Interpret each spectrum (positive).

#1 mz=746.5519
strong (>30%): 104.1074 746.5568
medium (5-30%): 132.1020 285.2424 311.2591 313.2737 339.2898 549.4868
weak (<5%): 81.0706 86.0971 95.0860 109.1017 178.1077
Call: Fragments with one fitting formula: 132.1020 C6H14NO2+, 104.1074 C5H14NO+. Formula: undetermined. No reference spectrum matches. It comes off at 12.3 min.

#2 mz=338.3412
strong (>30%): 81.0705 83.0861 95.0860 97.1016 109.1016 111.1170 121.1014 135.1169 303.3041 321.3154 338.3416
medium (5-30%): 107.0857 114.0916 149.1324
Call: C22H44NO+; most likely C22H43NO as [M+H]+. No structure assigned. Class: Fatty Acyls. Estimated probability 0.98. It comes off at 12.3 min.
Assigned peaks: 81.0705: C6H9+ | 83.0861: C6H11+ | 95.0860: C7H11+ | 97.1016: C7H13+ | 107.0857: C8H11+ | 109.1016: C8H13+ | 111.1170: C8H15+ | 114.0916: C6H12NO+ | 121.1014: C9H13+ | 135.1169: C10H15+ | 149.1324: C11H17+ | 303.3041: C22H39+ loss of H2O + NH3 | 321.3154: C22H41O+ loss of NH3 | 338.3416: C22H44NO+ precursor

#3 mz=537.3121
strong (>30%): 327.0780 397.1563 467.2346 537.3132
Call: C33H46O4P+; most likely C33H45O4P as [M+H]+. No structure assigned. Class: Organic phosphoric acids and derivatives. Estimated probability 0.79. It comes off at 12.3 min.
Assigned peaks: 327.0780: C18H16O4P+ | 397.1563: C23H26O4P+ | 467.2346: C28H36O4P+ loss of C5H10 | 537.3132: C33H46O4P+ precursor
Possible structures for C33H45O4P [M+H]+ (probability): tris[4-(2-methylbutan-2-yl)phenyl] phosphate, CCC(C)(C)c1ccc(OP(=O)(Oc2ccc(C(C)(C)CC)cc2)Oc2ccc(C(C)(C)CC)cc2)cc1, p=49% | tris[2-(2-methylbutan-2-yl)phenyl] phosphate, CCC(C)(C)c1ccccc1OP(=O)(Oc1ccccc1C(C)(C)CC)Oc1ccccc1C(C)(C)CC, p=3% | tris(4-pentan-3-ylphenyl) phosphate, CCC(CC)c1ccc(OP(=O)(Oc2ccc(C(CC)CC)cc2)Oc2ccc(C(CC)CC)cc2)cc1, p=3% | something else, p=45%

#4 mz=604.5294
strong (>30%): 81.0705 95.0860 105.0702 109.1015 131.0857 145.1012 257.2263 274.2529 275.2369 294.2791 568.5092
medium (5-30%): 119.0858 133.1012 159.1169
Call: Tentatively the lipid Cer 38:4;O3 (C38H69NO4, [M+H]+). Estimated probability 0.66. It comes off at 12.4 min.
Assigned peaks: 81.0705: C6H9+ | 95.0860: C7H11+ | 105.0702: C8H9+ | 109.1015: C8H13+ | 119.0858: C9H11+ | 131.0857: C10H11+ | 133.1012: C10H13+ | 145.1012: C11H13+ | 159.1169: C12H15+ | 257.2263: C19H29+ | 274.2529: C19H32N+ | 275.2369: C19H31O+ | 294.2791: C19H36NO+ | 568.5092: C38H66NO2+ loss of 2 H2O

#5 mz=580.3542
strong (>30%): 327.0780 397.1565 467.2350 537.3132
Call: Formula candidates: C35H51NO4P+, score 0.24. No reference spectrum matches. It comes off at 12.4 min.

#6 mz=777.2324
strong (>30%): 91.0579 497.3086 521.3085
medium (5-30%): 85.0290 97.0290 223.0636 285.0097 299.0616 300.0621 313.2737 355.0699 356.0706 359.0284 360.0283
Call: Reads as siloxane background ion. A better scan would help confirm this. Estimated probability 0.93. It comes off at 12.4 min.

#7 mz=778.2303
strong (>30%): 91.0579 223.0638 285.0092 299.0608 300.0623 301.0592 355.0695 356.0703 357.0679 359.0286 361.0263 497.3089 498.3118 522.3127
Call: Formula: undetermined. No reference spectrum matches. It comes off at 12.4 min.

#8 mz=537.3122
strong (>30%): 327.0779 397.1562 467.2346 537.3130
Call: C33H46O4P+; most likely C33H45O4P as [M+H]+. No structure assigned. Class: Organic phosphoric acids and derivatives. Estimated probability 0.79. It comes off at 12.4 min.
Assigned peaks: 327.0779: C18H16O4P+ | 397.1562: C23H26O4P+ | 467.2346: C28H36O4P+ loss of C5H10 | 537.3130: C33H46O4P+ precursor
Possible structures for C33H45O4P [M+H]+ (probability): tris[4-(2-methylbutan-2-yl)phenyl] phosphate, CCC(C)(C)c1ccc(OP(=O)(Oc2ccc(C(C)(C)CC)cc2)Oc2ccc(C(C)(C)CC)cc2)cc1, p=49% | tris[2-(2-methylbutan-2-yl)phenyl] phosphate, CCC(C)(C)c1ccccc1OP(=O)(Oc1ccccc1C(C)(C)CC)Oc1ccccc1C(C)(C)CC, p=3% | tris(4-pentan-3-ylphenyl) phosphate, CCC(CC)c1ccc(OP(=O)(Oc2ccc(C(CC)CC)cc2)Oc2ccc(C(CC)CC)cc2)cc1, p=3% | something else, p=45%

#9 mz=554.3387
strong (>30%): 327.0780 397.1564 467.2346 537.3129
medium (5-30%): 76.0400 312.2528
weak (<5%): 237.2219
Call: Best ion formula, uncertain: C33H49NO4P+. Estimated probability 0.73. It comes off at 12.4 min.
Assigned peaks: 327.0780: C18H16O4P+ | 397.1564: C23H26O4P+ | 467.2346: C28H36O4P+ loss of C5H13N | 537.3129: C33H46O4P+ loss of NH3
Possible structures for C33H45O4P [M+NH4]+ (probability): tris[4-(2-methylbutan-2-yl)phenyl] phosphate, CCC(C)(C)c1ccc(OP(=O)(Oc2ccc(C(C)(C)CC)cc2)Oc2ccc(C(C)(C)CC)cc2)cc1, p=46% | tris(4-pentylphenyl) phosphate, CCCCCc1ccc(OP(=O)(Oc2ccc(CCCCC)cc2)Oc2ccc(CCCCC)cc2)cc1, p=5% | something else, p=49%

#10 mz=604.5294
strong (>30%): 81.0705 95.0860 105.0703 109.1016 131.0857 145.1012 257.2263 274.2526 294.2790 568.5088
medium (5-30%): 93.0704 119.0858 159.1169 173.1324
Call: Tentatively the lipid Cer 38:4;O3 (C38H69NO4, [M+H]+). Estimated probability 0.66. It comes off at 12.4 min.
Assigned peaks: 81.0705: C6H9+ | 93.0704: C7H9+ | 95.0860: C7H11+ | 105.0703: C8H9+ | 109.1016: C8H13+ | 119.0858: C9H11+ | 131.0857: C10H11+ | 145.1012: C11H13+ | 159.1169: C12H15+ | 173.1324: C13H17+ | 257.2263: C19H29+ | 274.2526: C19H32N+ | 294.2790: C19H36NO+ | 568.5088: C38H66NO2+ loss of 2 H2O

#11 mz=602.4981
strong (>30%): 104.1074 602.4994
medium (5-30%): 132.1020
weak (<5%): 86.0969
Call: Best ion formula, uncertain: C34H68NO7+. Estimated probability 0.67. It comes off at 12.5 min.
Assigned peaks: 104.1074: C5H14NO+ | 132.1020: C6H14NO2+ | 602.4994: C34H68NO7+ precursor
Possible structures for C34H67NO7 [M+H]+ (probability): CCCCCCCCCCCCCCCCCCCCCCCC(=O)OCC(O)COC(OCC[N+](C)(C)C)C(=O)[O-], p=45% | something else, p=55%

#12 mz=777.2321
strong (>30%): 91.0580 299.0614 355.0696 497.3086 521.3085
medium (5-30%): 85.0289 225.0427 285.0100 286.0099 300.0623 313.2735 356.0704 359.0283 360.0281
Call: Reads as siloxane background ion. A better scan would help confirm this. Estimated probability 0.93. It comes off at 12.5 min.

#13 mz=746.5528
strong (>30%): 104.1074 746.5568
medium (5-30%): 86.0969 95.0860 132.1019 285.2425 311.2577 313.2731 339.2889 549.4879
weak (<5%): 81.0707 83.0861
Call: Fragments with one fitting formula: 132.1019 C6H14NO2+, 104.1074 C5H14NO+, 95.0860 C7H11+, 86.0969 C5H12N+. Formula: undetermined. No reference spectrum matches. It comes off at 12.5 min.

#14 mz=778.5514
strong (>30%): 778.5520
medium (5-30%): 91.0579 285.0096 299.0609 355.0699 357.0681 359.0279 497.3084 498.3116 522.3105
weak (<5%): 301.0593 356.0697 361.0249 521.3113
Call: Formula: undetermined. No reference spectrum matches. It comes off at 12.5 min.

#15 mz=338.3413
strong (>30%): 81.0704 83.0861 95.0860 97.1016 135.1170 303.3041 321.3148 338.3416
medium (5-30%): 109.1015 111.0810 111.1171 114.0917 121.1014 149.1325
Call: C22H44NO+; most likely C22H43NO as [M+H]+. No structure assigned. Class: Fatty Acyls. Estimated probability 0.98. It comes off at 12.5 min.
Assigned peaks: 81.0704: C6H9+ | 83.0861: C6H11+ | 95.0860: C7H11+ | 97.1016: C7H13+ | 109.1015: C8H13+ | 111.0810: C7H11O+ | 111.1171: C8H15+ | 114.0917: C6H12NO+ | 121.1014: C9H13+ | 135.1170: C10H15+ | 149.1325: C11H17+ | 303.3041: C22H39+ loss of H2O + NH3 | 321.3148: C22H41O+ loss of NH3 | 338.3416: C22H44NO+ precursor

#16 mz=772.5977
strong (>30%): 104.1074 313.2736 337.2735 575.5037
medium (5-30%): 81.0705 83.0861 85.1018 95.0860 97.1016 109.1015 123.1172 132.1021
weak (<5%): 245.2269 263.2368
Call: Fragments with one fitting formula: 132.1021 C6H14NO2+, 123.1172 C9H15+, 109.1015 C8H13+, 104.1074 C5H14NO+, 97.1016 C7H13+, 95.0860 C7H11+, 85.1018 C6H13+, 83.0861 C6H11+, 81.0705 C6H9+. Formula: undetermined. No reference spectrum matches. It comes off at 12.5 min.

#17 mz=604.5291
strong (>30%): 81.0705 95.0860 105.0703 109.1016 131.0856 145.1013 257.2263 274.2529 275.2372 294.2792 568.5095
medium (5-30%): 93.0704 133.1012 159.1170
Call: Tentatively the lipid Cer 38:4;O3 (C38H69NO4, [M+H]+). Estimated probability 0.66. It comes off at 12.5 min.
Assigned peaks: 81.0705: C6H9+ | 93.0704: C7H9+ | 95.0860: C7H11+ | 105.0703: C8H9+ | 109.1016: C8H13+ | 131.0856: C10H11+ | 133.1012: C10H13+ | 145.1013: C11H13+ | 159.1170: C12H15+ | 257.2263: C19H29+ | 274.2529: C19H32N+ | 275.2372: C19H31O+ | 294.2792: C19H36NO+ | 568.5095: C38H66NO2+ loss of 2 H2O

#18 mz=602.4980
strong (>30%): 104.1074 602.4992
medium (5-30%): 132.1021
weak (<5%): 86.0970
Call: Best ion formula, uncertain: C34H68NO7+. Estimated probability 0.67. It comes off at 12.6 min.
Assigned peaks: 104.1074: C5H14NO+ | 132.1021: C6H14NO2+ | 602.4992: C34H68NO7+ precursor
Possible structures for C34H67NO7 [M+H]+ (probability): CCCCCCCCCCCCCCCCCCCCCCCC(=O)OCC(O)COC(OCC[N+](C)(C)C)C(=O)[O-], p=45% | something else, p=55%

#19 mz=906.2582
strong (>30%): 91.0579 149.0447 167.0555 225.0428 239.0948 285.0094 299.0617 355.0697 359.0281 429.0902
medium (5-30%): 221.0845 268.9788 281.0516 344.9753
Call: Fragments with one fitting formula: 149.0447 C5H9O5+. Formula: undetermined. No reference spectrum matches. It comes off at 12.6 min.

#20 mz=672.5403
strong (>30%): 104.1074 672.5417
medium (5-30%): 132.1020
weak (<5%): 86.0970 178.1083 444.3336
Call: C38H74NO8+; most likely C38H73NO8 as [M+H]+. No structure assigned. Class: Glycerolipids. Estimated probability 0.99. It comes off at 12.6 min.
Assigned peaks: 86.0970: C5H12N+ | 104.1074: C5H14NO+ | 132.1020: C6H14NO2+ | 178.1083: C7H16NO4+ | 672.5417: C38H74NO8+ precursor

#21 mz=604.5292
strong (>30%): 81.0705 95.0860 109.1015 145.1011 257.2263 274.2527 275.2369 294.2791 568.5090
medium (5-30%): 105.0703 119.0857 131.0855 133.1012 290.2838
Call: Tentatively the lipid Cer 38:4;O3 (C38H69NO4, [M+H]+). Estimated probability 0.66. It comes off at 12.6 min.
Assigned peaks: 81.0705: C6H9+ | 95.0860: C7H11+ | 105.0703: C8H9+ | 109.1015: C8H13+ | 119.0857: C9H11+ | 131.0855: C10H11+ | 133.1012: C10H13+ | 145.1011: C11H13+ | 257.2263: C19H29+ | 274.2527: C19H32N+ | 275.2369: C19H31O+ | 290.2838: C20H36N+ | 294.2791: C19H36NO+ | 568.5090: C38H66NO2+ loss of 2 H2O

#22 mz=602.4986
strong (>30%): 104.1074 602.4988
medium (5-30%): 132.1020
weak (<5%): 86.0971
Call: Best ion formula, uncertain: C34H68NO7+. Estimated probability 0.67. It comes off at 12.7 min.
Assigned peaks: 86.0971: C5H12N+ | 104.1074: C5H14NO+ | 132.1020: C6H14NO2+ | 602.4988: C34H68NO7+ precursor
Possible structures for C34H67NO7 [M+H]+ (probability): CCCCCCCCCCCCCCCCCCCCCCCC(=O)OCC(O)COC(OCC[N+](C)(C)C)C(=O)[O-], p=45% | something else, p=55%

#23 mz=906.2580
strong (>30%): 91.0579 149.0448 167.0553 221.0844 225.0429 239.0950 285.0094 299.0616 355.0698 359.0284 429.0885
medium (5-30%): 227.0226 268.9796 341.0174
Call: Fragments with one fitting formula: 149.0448 C5H9O5+. Formula: undetermined. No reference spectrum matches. It comes off at 12.7 min.

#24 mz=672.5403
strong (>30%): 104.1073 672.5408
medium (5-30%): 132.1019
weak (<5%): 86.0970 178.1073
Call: C38H74NO8+; most likely C38H73NO8 as [M+H]+. No structure assigned. Class: Glycerolipids. Estimated probability 0.99. It comes off at 12.7 min.
Assigned peaks: 86.0970: C5H12N+ | 104.1073: C5H14NO+ | 132.1019: C6H14NO2+ | 178.1073: C7H16NO4+ | 672.5408: C38H74NO8+ precursor

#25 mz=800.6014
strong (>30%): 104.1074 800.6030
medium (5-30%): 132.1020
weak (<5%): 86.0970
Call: Best ion formula, uncertain: C48H82NO8+. It comes off at 12.7 min.
Assigned peaks: 104.1074: C5H14NO+ | 132.1020: C6H14NO2+ | 800.6030: C48H82NO8+ precursor

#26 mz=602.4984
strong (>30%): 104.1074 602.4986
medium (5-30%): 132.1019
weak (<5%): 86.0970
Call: Best ion formula, uncertain: C34H68NO7+. Estimated probability 0.67. It comes off at 12.7 min.
Assigned peaks: 104.1074: C5H14NO+ | 132.1019: C6H14NO2+ | 602.4986: C34H68NO7+ precursor
Possible structures for C34H67NO7 [M+H]+ (probability): CCCCCCCCCCCCCCCCCCCCCCCC(=O)OCC(O)COC(OCC[N+](C)(C)C)C(=O)[O-], p=45% | something else, p=55%

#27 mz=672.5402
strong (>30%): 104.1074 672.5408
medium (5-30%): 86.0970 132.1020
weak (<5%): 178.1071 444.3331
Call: C38H74NO8+; most likely C38H73NO8 as [M+H]+. No structure assigned. Class: Glycerolipids. Estimated probability 0.99. It comes off at 12.8 min.
Assigned peaks: 86.0970: C5H12N+ | 104.1074: C5H14NO+ | 132.1020: C6H14NO2+ | 178.1071: C7H16NO4+ | 672.5408: C38H74NO8+ precursor

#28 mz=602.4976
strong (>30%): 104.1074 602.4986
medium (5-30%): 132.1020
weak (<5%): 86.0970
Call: Best ion formula, uncertain: C34H68NO7+. Estimated probability 0.67. It comes off at 12.8 min.
Assigned peaks: 104.1074: C5H14NO+ | 132.1020: C6H14NO2+ | 602.4986: C34H68NO7+ precursor
Possible structures for C34H67NO7 [M+H]+ (probability): CCCCCCCCCCCCCCCCCCCCCCCC(=O)OCC(O)COC(OCC[N+](C)(C)C)C(=O)[O-], p=45% | something else, p=55%

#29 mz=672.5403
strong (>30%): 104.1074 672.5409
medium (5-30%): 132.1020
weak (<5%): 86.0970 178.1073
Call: C38H74NO8+; most likely C38H73NO8 as [M+H]+. No structure assigned. Class: Glycerolipids. Estimated probability 0.99. It comes off at 12.9 min.
Assigned peaks: 86.0970: C5H12N+ | 104.1074: C5H14NO+ | 132.1020: C6H14NO2+ | 178.1073: C7H16NO4+ | 672.5409: C38H74NO8+ precursor

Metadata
Source given for the study: Lingulodinium
Mass spectrometer: Q Exactive
Study design: Environmental metabolomics of seawater dissolved organic matter and sea spray aerosol collected during a spring dinoflagellate red tide at a coastal pier. Samples were taken on successive days to follow changes over the bloom.
Method: positive mode
Setting: coastal pier, red tide bloom
Material: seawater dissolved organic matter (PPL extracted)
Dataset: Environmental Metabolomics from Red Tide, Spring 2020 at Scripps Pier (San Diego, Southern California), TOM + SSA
